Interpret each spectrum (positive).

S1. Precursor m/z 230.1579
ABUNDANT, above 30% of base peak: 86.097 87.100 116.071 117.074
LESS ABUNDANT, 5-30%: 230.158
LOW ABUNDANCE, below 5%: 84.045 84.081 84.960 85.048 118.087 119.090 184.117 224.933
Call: Likely formula C11H20N2O3 ([M+H]+, ion C11H21N2O3+). Likely class: Carboxylic acids and derivatives. What was isolated is the M+1 isotope of that ion. (p = 0.93). tR 2.6 min.

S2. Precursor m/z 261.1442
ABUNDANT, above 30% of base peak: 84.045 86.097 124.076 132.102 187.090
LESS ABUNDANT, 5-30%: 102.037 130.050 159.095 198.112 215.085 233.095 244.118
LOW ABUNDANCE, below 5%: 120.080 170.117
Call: Tentatively gamma-Glutamylleucine, CC(C)CC(NC(=O)CCC(N)C(=O)O)C(=O)O or a related isomer (C11H20N2O5, [M+H]+). Likely class: Carboxylic acids and derivatives. (p = 0.58). tR 2.7 min.
Chance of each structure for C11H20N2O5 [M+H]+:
32% gamma-Glutamylleucine, CC(C)CC(NC(=O)CCC(N)C(=O)O)C(=O)O
27% gamma-Glu-Ile, CCC(C)C(NC(=O)CCC(N)C(=O)O)C(=O)O
3% 2-[[(4S)-4-amino-4-carboxybutanoyl]amino]hexanoic acid, CCCCC(NC(=O)CCC(N)C(=O)O)C(=O)O
3% Glu-Leu, CC(C)CC(NC(=O)C(N)CCC(=O)O)C(=O)O
35% not listed
Fragment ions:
m/z 84.045 C4H6NO+
m/z 86.097 C5H12N+
m/z 124.076 C7H10NO+
m/z 130.050 C5H8NO3+
m/z 132.102 C6H14NO2+
m/z 170.117 C9H16NO2+ (loss of C2H5NO3)
m/z 198.112 C10H16NO3+ (loss of CH5NO2)
m/z 244.118 C11H18NO5+ (loss of NH3)

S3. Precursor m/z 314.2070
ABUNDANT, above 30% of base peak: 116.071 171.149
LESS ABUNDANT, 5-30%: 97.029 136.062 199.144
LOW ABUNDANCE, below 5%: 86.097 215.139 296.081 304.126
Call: Tentatively Val-Val-Pro, CC(C)C(N)C(=O)NC(C(=O)N1CCCC1C(=O)O)C(C)C or a related isomer (C15H27N3O4, [M+H]+). Likely class: Carboxylic acids and derivatives. (p = 0.67). tR 2.7 min.
Chance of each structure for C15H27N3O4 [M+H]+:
67% Val-Val-Pro, CC(C)C(N)C(=O)NC(C(=O)N1CCCC1C(=O)O)C(C)C
33% not listed
Fragment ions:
m/z 97.029 C5H5O2+
m/z 116.071 C5H10NO2+
m/z 171.149 C9H19N2O+
m/z 199.144 C10H19N2O2+

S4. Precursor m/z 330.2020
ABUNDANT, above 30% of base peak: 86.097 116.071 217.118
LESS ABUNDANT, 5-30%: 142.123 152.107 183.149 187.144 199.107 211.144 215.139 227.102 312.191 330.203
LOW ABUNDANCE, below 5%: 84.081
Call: Tentatively Ile-Thr-Pro, CCC(C)C(N)C(=O)NC(C(=O)N1CCCC1C(=O)O)C(C)O or a related isomer (C15H27N3O5, [M+H]+). Likely class: Carboxylic acids and derivatives. (p = 0.53). tR 2.7 min.
Chance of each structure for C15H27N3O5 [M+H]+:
25% Ile-Thr-Pro, CCC(C)C(N)C(=O)NC(C(=O)N1CCCC1C(=O)O)C(C)O
13% Leu-Thr-Pro, CC(C)CC(N)C(=O)NC(C(=O)N1CCCC1C(=O)O)C(C)O
62% not listed
Fragment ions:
m/z 84.081 C5H10N+
m/z 86.097 C5H12N+
m/z 116.071 C5H10NO2+
m/z 142.123 C8H16NO+
m/z 152.107 C9H14NO+
m/z 183.149 C10H19N2O+
m/z 187.144 C9H19N2O2+
m/z 199.107 C9H15N2O3+
m/z 211.144 C11H19N2O2+
m/z 215.139 C10H19N2O3+
m/z 217.118 C9H17N2O4+
m/z 227.102 C10H15N2O4+
m/z 312.191 C15H26N3O4+ (loss of H2O)
m/z 330.203 precursor

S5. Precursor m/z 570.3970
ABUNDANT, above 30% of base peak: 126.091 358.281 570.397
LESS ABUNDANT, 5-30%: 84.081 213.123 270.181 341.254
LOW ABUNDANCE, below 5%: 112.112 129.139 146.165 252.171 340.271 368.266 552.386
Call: Small ions: 126.091 C7H12NO+, 112.112 C7H14N+, 84.081 C5H10N+. Commonly read as 84.081 (lysine or pipecolate immonium), though other structures fit. tR 2.7 min.

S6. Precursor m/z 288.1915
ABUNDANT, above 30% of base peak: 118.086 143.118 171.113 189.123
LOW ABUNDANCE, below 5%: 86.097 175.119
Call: Likely formula C13H25N3O4 ([M+H]+, ion C13H26N3O4+). This spectrum alone may not be enough to confirm it. (p = 0.70). tR 2.7 min.
Chance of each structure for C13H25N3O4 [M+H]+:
14% CC(=O)NC(CCCCN)C(=O)NC(C(=O)O)C(C)C (in silico)
86% not listed
Fragment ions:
m/z 86.097 C5H12N+
m/z 118.086 C5H12NO2+
m/z 143.118 C7H15N2O+
m/z 171.113 C8H15N2O2+
m/z 189.123 C8H17N2O3+ (loss of C5H9NO)

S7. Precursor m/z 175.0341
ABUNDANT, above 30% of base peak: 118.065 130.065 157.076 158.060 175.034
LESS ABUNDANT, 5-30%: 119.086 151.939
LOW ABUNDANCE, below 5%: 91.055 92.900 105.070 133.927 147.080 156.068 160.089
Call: Unassigned. tR 2.8 min.

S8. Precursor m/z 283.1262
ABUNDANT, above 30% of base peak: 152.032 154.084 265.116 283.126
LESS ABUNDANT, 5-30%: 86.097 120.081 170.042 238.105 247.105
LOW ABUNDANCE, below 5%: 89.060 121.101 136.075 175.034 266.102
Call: Tentatively gamma-Glutamylleucine, CC(C)CC(NC(=O)CCC(N)C(=O)O)C(=O)O or a related isomer (C11H20N2O5, [M+Na]+). Likely class: Carboxylic acids and derivatives. (p = 0.52). tR 2.8 min.
Chance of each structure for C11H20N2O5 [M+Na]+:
14% gamma-Glutamylleucine, CC(C)CC(NC(=O)CCC(N)C(=O)O)C(=O)O
5% gamma-Glu-Ile, CCC(C)C(NC(=O)CCC(N)C(=O)O)C(=O)O
81% not listed
Fragment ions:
m/z 86.097 C5H12N+
m/z 89.060 C4H9O2+
m/z 120.081 C8H10N+
m/z 136.075 C8H10NO+
m/z 152.032 C5H7NNaO3+
m/z 154.084 C6H13NNaO2+
m/z 170.042 C5H9NNaO4+
m/z 175.034 C5H7N2O5+
m/z 238.105 C10H17NNaO4+ (loss of CH3NO)
m/z 265.116 C11H18N2NaO4+ (loss of H2O)
m/z 283.126 precursor

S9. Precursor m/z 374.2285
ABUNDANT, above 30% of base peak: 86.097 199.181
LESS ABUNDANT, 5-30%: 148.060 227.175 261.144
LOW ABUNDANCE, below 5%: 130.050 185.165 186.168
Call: Tentatively Ile-Leu-Glu, CCC(C)C(N)C(=O)NC(CC(C)C)C(=O)NC(CCC(=O)O)C(=O)O or a related isomer (C17H31N3O6, [M+H]+). (p = 0.51). tR 2.8 min.
Chance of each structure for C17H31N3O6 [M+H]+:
6% Ile-Ile-Glu, CCC(C)C(N)C(=O)NC(C(=O)NC(CCC(=O)O)C(=O)O)C(C)CC
6% Leu-Leu-Glu, CC(C)CC(N)C(=O)NC(CC(C)C)C(=O)NC(CCC(=O)O)C(=O)O
5% Ile-Leu-Glu, CCC(C)C(N)C(=O)NC(CC(C)C)C(=O)NC(CCC(=O)O)C(=O)O
83% not listed
Fragment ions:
m/z 86.097 C5H12N+
m/z 148.060 C5H10NO4+
m/z 199.181 C11H23N2O+
m/z 227.175 C12H23N2O2+
m/z 261.144 C11H21N2O5+

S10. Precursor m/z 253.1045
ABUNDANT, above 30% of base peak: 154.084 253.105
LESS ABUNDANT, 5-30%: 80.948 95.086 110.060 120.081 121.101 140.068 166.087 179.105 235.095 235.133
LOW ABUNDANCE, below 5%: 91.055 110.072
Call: Neutral losses: H2O to 235.095, C2H2O3 to 179.105. Small ions: 110.072 C5H8N3+, 110.060 C6H8NO+, 95.086 C7H11+, 91.055 C7H7+. tR 2.8 min.

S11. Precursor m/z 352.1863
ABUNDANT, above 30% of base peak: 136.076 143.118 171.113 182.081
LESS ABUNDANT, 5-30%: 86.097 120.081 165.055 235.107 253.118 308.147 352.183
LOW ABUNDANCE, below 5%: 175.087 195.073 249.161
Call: Tentatively Gly-Ile-Tyr, CCC(C)C(NC(=O)CN)C(=O)NC(Cc1ccc(O)cc1)C(=O)O or a related isomer (C17H25N3O5, [M+H]+). (p = 0.51). tR 2.9 min.
Chance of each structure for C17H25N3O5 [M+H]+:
20% Gly-Leu-Tyr, CC(C)CC(NC(=O)CN)C(=O)NC(Cc1ccc(O)cc1)C(=O)O
12% Gly-Ile-Tyr, CCC(C)C(NC(=O)CN)C(=O)NC(Cc1ccc(O)cc1)C(=O)O
68% not listed
Fragment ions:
m/z 86.097 C5H12N+
m/z 120.081 C8H10N+
m/z 136.076 C8H10NO+
m/z 143.118 C7H15N2O+
m/z 165.055 C9H9O3+
m/z 171.113 C8H15N2O2+
m/z 182.081 C9H12NO3+
m/z 235.107 C12H15N2O3+
m/z 249.161 C14H21N2O2+
m/z 253.118 C12H17N2O4+ (loss of C5H9NO)
m/z 352.183 precursor

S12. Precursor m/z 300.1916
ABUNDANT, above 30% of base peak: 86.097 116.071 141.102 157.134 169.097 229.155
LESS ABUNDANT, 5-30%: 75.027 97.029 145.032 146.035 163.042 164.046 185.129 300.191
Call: Tentatively Ala-Pro-Ile, CCC(C)C(NC(=O)C1CCCN1C(=O)C(C)N)C(=O)O or a related isomer (C14H25N3O4, [M+H]+). (p = 0.52). tR 2.9 min.
Chance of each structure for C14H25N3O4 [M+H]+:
29% Ala-Pro-Ile, CCC(C)C(NC(=O)C1CCCN1C(=O)C(C)N)C(=O)O
9% Ala-Ile-Pro, CCC(C)C(NC(=O)C(C)N)C(=O)N1CCCC1C(=O)O
6% Ala-Pro-Leu, CC(C)CC(NC(=O)C1CCCN1C(=O)C(C)N)C(=O)O
4% Ala-Leu-Pro, CC(C)CC(NC(=O)C(C)N)C(=O)N1CCCC1C(=O)O
52% not listed
Fragment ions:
m/z 86.097 C5H12N+
m/z 97.029 C5H5O2+
m/z 116.071 C5H10NO2+
m/z 141.102 C7H13N2O+
m/z 146.035 C7H4N3O+
m/z 157.134 C8H17N2O+
m/z 164.046 C7H6N3O2+
m/z 169.097 C8H13N2O2+
m/z 185.129 C9H17N2O2+
m/z 229.155 C11H21N2O3+ (loss of C3H5NO)
m/z 300.191 precursor

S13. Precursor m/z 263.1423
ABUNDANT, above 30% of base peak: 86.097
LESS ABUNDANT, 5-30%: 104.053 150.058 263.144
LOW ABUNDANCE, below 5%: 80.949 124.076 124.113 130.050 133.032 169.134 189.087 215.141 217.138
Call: Likely formula C11H22N2O3S ([M+H]+, ion C11H23N2O3S+). Likely class: Carboxylic acids and derivatives. (p = 0.91). tR 3.0 min.
Chance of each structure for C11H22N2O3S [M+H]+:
17% Leu-met, CSCCC(NC(=O)C(N)CC(C)C)C(=O)O
7% H-Ile-Met-OH, CCC(C)C(N)C(=O)NC(CCSC)C(=O)O
76% not listed
Fragment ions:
m/z 86.097 C5H12N+
m/z 104.053 C4H10NS+
m/z 133.032 C5H9O2S+
m/z 150.058 C5H12NO2S+
m/z 169.134 C9H17N2O+ (loss of C2H6O2S)
m/z 263.144 precursor

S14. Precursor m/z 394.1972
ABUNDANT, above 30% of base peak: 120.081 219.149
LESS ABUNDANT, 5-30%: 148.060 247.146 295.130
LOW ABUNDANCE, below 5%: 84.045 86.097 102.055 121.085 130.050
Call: [M+H]+ of C19H27N3O6; probably Val-Phe-Glu, CC(C)C(N)C(=O)NC(Cc1ccccc1)C(=O)NC(CCC(=O)O)C(=O)O or a near isomer. Likely class: Polypeptides. (p = 0.70). tR 3.0 min.
Chance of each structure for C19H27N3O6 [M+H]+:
70% Val-Phe-Glu, CC(C)C(N)C(=O)NC(Cc1ccccc1)C(=O)NC(CCC(=O)O)C(=O)O
4% Phe-Val-Glu, CC(C)C(NC(=O)C(N)Cc1ccccc1)C(=O)NC(CCC(=O)O)C(=O)O
26% not listed
Fragment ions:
m/z 120.081 C8H10N+
m/z 148.060 C5H10NO4+
m/z 219.149 C13H19N2O+
m/z 295.130 C14H19N2O5+ (loss of C5H9NO)

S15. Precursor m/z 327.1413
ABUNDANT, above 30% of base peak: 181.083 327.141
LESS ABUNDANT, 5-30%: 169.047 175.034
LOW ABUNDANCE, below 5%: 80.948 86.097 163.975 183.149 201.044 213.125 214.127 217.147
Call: Neutral losses: C6H10O4 to 181.083. Small ions: 86.097 C5H12N+. tR 3.0 min.

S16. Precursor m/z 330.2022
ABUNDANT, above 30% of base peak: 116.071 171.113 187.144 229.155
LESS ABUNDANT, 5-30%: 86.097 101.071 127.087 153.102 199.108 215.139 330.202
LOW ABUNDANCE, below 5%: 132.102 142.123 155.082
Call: Tentatively Thr-Pro-Ile, CCC(C)C(NC(=O)C1CCCN1C(=O)C(N)C(C)O)C(=O)O or a related isomer (C15H27N3O5, [M+H]+). (p = 0.52). tR 3.1 min.
Chance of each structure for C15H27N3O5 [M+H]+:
42% Thr-Pro-Ile, CCC(C)C(NC(=O)C1CCCN1C(=O)C(N)C(C)O)C(=O)O
17% Thr-Pro-Leu, CC(C)CC(NC(=O)C1CCCN1C(=O)C(N)C(C)O)C(=O)O
41% not listed
Fragment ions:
m/z 86.097 C5H12N+
m/z 101.071 C4H9N2O+
m/z 116.071 C5H10NO2+
m/z 127.087 C6H11N2O+
m/z 132.102 C6H14NO2+
m/z 142.123 C8H16NO+
m/z 153.102 C8H13N2O+
m/z 155.082 C7H11N2O2+
m/z 171.113 C8H15N2O2+
m/z 187.144 C9H19N2O2+
m/z 199.108 C9H15N2O3+
m/z 215.139 C10H19N2O3+
m/z 229.155 C11H21N2O3+
m/z 330.202 precursor

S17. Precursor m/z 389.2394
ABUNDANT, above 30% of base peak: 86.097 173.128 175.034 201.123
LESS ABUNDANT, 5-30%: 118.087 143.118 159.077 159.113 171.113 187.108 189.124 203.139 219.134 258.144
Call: Best ion formula, uncertain: C17H33N4O6+. (p = 0.88). tR 3.1 min.
Fragment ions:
m/z 86.097 C5H12N+
m/z 118.087 C5H12NO2+
m/z 143.118 C7H15N2O+
m/z 159.077 C6H11N2O3+
m/z 159.113 C7H15N2O2+
m/z 171.113 C8H15N2O2+
m/z 173.128 C8H17N2O2+
m/z 187.108 C8H15N2O3+
m/z 189.124 C8H17N2O3+
m/z 201.123 C9H17N2O3+
m/z 203.139 C9H19N2O3+
m/z 219.134 C9H19N2O4+

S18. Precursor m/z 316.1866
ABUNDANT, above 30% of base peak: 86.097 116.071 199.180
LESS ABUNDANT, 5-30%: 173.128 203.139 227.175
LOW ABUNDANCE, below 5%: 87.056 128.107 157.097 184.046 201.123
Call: Tentatively Ser-Leu-Pro, CC(C)CC(NC(=O)C(N)CO)C(=O)N1CCCC1C(=O)O or a related isomer (C14H25N3O5, [M+H]+). Likely class: Carboxylic acids and derivatives. (p = 0.52). tR 3.1 min.
Chance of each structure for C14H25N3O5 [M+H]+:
17% Ser-Ile-Pro, CCC(C)C(NC(=O)C(N)CO)C(=O)N1CCCC1C(=O)O
5% Ser-Leu-Pro, CC(C)CC(NC(=O)C(N)CO)C(=O)N1CCCC1C(=O)O
5% Ile-Ser-Pro, CCC(C)C(N)C(=O)NC(CO)C(=O)N1CCCC1C(=O)O
73% not listed
Fragment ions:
m/z 86.097 C5H12N+
m/z 116.071 C5H10NO2+
m/z 173.128 C8H17N2O2+
m/z 199.180 C11H23N2O+
m/z 203.139 C9H19N2O3+
m/z 227.175 C12H23N2O2+ (loss of C2H3NO3)

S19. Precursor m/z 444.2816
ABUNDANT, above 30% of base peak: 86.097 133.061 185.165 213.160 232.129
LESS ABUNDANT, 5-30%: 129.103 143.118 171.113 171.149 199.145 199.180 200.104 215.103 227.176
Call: Small ions: 171.149 C9H19N2O+, 171.113 C8H15N2O2+, 143.118 C7H15N2O+, 129.103 C6H13N2O+, 86.097 C5H12N+. Commonly read as 86.097 (leucine or isoleucine immonium), though other structures fit. Ranked ion formulas (unconfirmed): C20H38N5O6+ 0.23. tR 3.2 min.

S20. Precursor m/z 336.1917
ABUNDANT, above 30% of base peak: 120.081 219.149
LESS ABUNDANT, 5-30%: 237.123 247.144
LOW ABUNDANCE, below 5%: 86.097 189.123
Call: Tentatively Phe-Val-Ala, CC(NC(=O)C(NC(=O)C(N)Cc1ccccc1)C(C)C)C(=O)O or a related isomer (C17H25N3O4, [M+H]+). (p = 0.50). tR 3.2 min.
Chance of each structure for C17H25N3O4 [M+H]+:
38% Phe-Val-Ala, CC(NC(=O)C(NC(=O)C(N)Cc1ccccc1)C(C)C)C(=O)O
62% not listed
Fragment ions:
m/z 120.081 C8H10N+
m/z 219.149 C13H19N2O+
m/z 237.123 C12H17N2O3+ (loss of C5H9NO)
m/z 247.144 C14H19N2O2+ (loss of C3H7NO2)

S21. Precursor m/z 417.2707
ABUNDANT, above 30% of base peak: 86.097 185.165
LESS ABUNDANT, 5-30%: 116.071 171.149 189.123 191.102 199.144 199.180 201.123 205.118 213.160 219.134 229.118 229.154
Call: Likely formula C19H36N4O6 ([M+H]+, ion C19H37N4O6+). (p = 0.81). tR 3.2 min.
Fragment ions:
m/z 86.097 C5H12N+
m/z 116.071 C5H10NO2+
m/z 171.149 C9H19N2O+
m/z 185.165 C10H21N2O+
m/z 189.123 C8H17N2O3+
m/z 191.102 C7H15N2O4+
m/z 199.144 C10H19N2O2+
m/z 199.180 C11H23N2O+
m/z 201.123 C9H17N2O3+
m/z 205.118 C8H17N2O4+
m/z 213.160 C11H21N2O2+
m/z 219.134 C9H19N2O4+
m/z 229.118 C10H17N2O4+

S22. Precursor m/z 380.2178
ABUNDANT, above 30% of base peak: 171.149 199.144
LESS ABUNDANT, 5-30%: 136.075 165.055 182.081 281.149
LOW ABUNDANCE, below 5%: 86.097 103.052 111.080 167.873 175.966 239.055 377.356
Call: Tentatively Val-Val-Tyr, CC(C)C(N)C(=O)NC(C(=O)NC(Cc1ccc(O)cc1)C(=O)O)C(C)C or a related isomer (C19H29N3O5, [M+H]+). Likely class: Polypeptides. (p = 0.68). tR 3.3 min.
Chance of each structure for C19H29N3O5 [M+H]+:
68% Val-Val-Tyr, CC(C)C(N)C(=O)NC(C(=O)NC(Cc1ccc(O)cc1)C(=O)O)C(C)C
32% not listed
Fragment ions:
m/z 136.075 C8H10NO+
m/z 165.055 C9H9O3+
m/z 171.149 C9H19N2O+
m/z 182.081 C9H12NO3+
m/z 199.144 C10H19N2O2+
m/z 281.149 C14H21N2O4+ (loss of C5H9NO)

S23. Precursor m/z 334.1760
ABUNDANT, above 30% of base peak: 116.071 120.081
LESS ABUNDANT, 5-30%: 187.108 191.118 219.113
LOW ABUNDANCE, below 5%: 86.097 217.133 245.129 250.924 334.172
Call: Tentatively Phe-Ala-Pro, CC(NC(=O)C(N)Cc1ccccc1)C(=O)N1CCCC1C(=O)O or a related isomer (C17H23N3O4, [M+H]+). Likely class: Polypeptides. (p = 0.68). tR 3.3 min.
Chance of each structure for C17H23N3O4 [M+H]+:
68% Phe-Ala-Pro, CC(NC(=O)C(N)Cc1ccccc1)C(=O)N1CCCC1C(=O)O
6% Ala-Phe-Pro, CC(N)C(=O)NC(Cc1ccccc1)C(=O)N1CCCC1C(=O)O
26% not listed
Fragment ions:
m/z 116.071 C5H10NO2+
m/z 120.081 C8H10N+
m/z 187.108 C8H15N2O3+
m/z 191.118 C11H15N2O+
m/z 219.113 C12H15N2O2+

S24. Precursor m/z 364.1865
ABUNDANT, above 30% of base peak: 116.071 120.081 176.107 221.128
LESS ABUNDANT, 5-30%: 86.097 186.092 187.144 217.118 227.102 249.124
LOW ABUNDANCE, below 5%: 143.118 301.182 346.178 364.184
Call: [M+H]+ of C18H25N3O5; probably Phe-Thr-Pro, CC(O)C(NC(=O)C(N)Cc1ccccc1)C(=O)N1CCCC1C(=O)O or a near isomer. Likely class: Carboxylic acids and derivatives. (p = 0.74). tR 3.3 min.
Chance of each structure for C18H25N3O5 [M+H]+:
74% Phe-Thr-Pro, CC(O)C(NC(=O)C(N)Cc1ccccc1)C(=O)N1CCCC1C(=O)O
26% not listed
Fragment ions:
m/z 86.097 C5H12N+
m/z 116.071 C5H10NO2+
m/z 120.081 C8H10N+
m/z 176.107 C11H14NO+
m/z 186.092 C12H12NO+
m/z 187.144 C9H19N2O2+
m/z 217.118 C9H17N2O4+
m/z 221.128 C12H17N2O2+
m/z 227.102 C10H15N2O4+
m/z 249.124 C13H17N2O3+
m/z 364.184 precursor

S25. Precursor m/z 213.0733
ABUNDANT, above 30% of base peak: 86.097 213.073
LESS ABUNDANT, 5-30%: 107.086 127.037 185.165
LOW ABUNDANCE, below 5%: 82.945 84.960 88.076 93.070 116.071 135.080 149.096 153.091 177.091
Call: Unknown. tR 3.3 min.

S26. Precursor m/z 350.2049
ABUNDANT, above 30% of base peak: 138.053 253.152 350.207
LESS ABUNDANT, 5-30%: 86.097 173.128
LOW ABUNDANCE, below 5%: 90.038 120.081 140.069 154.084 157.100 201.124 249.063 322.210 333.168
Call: Likely formula C16H29N3O4 ([M+Na]+, ion C16H29N3NaO4+). (p = 0.70). tR 3.4 min.
Fragment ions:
m/z 86.097 C5H12N+
m/z 138.053 C5H9NNaO2+
m/z 140.069 C5H11NNaO2+
m/z 154.084 C6H13NNaO2+
m/z 173.128 C8H17N2O2+
m/z 201.124 C9H17N2O3+
m/z 253.152 C11H22N2NaO3+ (loss of C5H7NO)
m/z 350.207 precursor

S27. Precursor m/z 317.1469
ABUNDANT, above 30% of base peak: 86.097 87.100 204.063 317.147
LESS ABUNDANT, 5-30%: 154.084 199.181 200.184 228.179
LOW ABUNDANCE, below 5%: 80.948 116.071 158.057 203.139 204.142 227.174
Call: Tentatively H-Leu-Tyr-OH, CC(C)CC(N)C(=O)NC(Cc1ccc(O)cc1)C(=O)O or a related isomer (C15H22N2O4, [M+Na]+). Likely class: Carboxylic acids and derivatives. (p = 0.62). tR 3.4 min.
Chance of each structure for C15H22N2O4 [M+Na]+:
18% H-Leu-Tyr-OH, CC(C)CC(N)C(=O)NC(Cc1ccc(O)cc1)C(=O)O
18% Ile-Tyr, CCC(C)C(N)C(=O)NC(Cc1ccc(O)cc1)C(=O)O
10% H-Tyr-Leu-OH, CC(C)CC(NC(=O)C(N)Cc1ccc(O)cc1)C(=O)O
5% H-Tyr-Ile-OH, CCC(C)C(NC(=O)C(N)Cc1ccc(O)cc1)C(=O)O
49% not listed
Fragment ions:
m/z 86.097 C5H12N+
m/z 116.071 C5H10NO2+
m/z 154.084 C6H13NNaO2+
m/z 158.057 C8H9NNaO+
m/z 203.139 C9H19N2O3+
m/z 204.063 C9H11NNaO3+
m/z 317.147 precursor

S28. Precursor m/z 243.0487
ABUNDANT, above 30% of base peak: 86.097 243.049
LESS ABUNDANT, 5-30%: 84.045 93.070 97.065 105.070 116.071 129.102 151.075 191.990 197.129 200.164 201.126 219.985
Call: Composition C9H8N4NaO3+; not identified further. This ion alone may not settle the call. tR 3.4 min.

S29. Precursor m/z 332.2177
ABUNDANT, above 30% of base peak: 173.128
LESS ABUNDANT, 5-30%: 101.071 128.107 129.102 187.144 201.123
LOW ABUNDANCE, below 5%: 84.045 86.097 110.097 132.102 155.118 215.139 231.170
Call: Likely formula C15H29N3O5 ([M+H]+, ion C15H30N3O5+). (p = 0.97). tR 3.5 min.
Chance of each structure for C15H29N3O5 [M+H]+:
21% Thr-Val-Leu, CC(C)CC(NC(=O)C(NC(=O)C(N)C(C)O)C(C)C)C(=O)O
9% Thr-Val-Ile, CCC(C)C(NC(=O)C(NC(=O)C(N)C(C)O)C(C)C)C(=O)O
70% not listed
Fragment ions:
m/z 86.097 C5H12N+
m/z 101.071 C4H9N2O+
m/z 128.107 C7H14NO+
m/z 129.102 C6H13N2O+
m/z 173.128 C8H17N2O2+
m/z 187.144 C9H19N2O2+
m/z 201.123 C9H17N2O3+

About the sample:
Source given for the study: environmental samples
MS platform: Q Exactive
Preparation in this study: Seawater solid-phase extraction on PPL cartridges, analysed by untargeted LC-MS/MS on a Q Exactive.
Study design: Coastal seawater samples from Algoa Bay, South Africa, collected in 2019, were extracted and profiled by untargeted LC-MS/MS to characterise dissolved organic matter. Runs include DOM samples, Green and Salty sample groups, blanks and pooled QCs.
Material: coastal sea water DOM
Extract: PPL solid-phase extraction
Study: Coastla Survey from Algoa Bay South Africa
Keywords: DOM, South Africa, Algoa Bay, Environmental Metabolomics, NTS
